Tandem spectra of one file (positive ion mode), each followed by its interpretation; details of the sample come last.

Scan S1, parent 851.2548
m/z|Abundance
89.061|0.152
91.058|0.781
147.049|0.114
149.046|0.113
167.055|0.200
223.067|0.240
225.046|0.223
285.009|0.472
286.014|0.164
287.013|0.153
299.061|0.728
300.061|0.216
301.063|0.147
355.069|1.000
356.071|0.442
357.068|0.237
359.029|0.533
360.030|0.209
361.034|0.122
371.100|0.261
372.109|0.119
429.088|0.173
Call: Reads as siloxane background ion. Estimated probability 0.95. Elutes at 6.8 min.

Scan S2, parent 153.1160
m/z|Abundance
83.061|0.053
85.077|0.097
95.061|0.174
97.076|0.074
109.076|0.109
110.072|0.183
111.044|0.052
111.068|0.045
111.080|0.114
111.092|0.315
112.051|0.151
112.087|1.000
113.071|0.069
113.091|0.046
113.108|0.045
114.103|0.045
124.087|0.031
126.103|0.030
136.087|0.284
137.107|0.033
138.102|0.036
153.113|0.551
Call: By mass alone: 83.061 C4H7N2+. Formula: undetermined. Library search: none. Elutes at 7.2 min.

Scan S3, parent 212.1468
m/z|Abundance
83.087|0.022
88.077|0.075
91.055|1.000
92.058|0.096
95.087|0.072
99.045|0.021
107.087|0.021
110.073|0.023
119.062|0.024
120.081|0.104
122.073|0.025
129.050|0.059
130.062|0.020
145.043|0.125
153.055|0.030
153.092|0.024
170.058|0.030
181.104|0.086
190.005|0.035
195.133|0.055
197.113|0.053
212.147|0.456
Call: Best ion formula, uncertain: C12H22NS+. Estimated probability 0.57. Elutes at 7.2 min.
Peak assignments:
  91.055 C7H7+ (C5H15NS lost)
  120.081 C8H10N+ (C4H12S lost)
  212.147 C12H22NS+ precursor

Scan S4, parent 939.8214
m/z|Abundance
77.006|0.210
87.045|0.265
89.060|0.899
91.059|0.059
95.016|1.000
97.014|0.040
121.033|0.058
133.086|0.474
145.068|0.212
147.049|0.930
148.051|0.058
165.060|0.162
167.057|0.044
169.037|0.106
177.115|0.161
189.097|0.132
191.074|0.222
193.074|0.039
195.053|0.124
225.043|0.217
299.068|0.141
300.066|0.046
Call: By mass alone: 133.086 C6H13O3+, 89.060 C4H9O2+, 87.045 C4H7O2+. Commonly read as 133.086 (polyethylene glycol unit), 89.060 (polyethylene glycol unit), though other structures fit. Formula: undetermined. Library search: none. Elutes at 7.7 min.

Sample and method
Source given for the study: environmental samples
Instrument: Q-Exactive
Preparation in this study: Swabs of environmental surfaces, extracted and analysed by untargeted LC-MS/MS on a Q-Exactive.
Material: environmental swab
Setting: human habitat
Dataset: MS Human Habitat Group 2
Keywords: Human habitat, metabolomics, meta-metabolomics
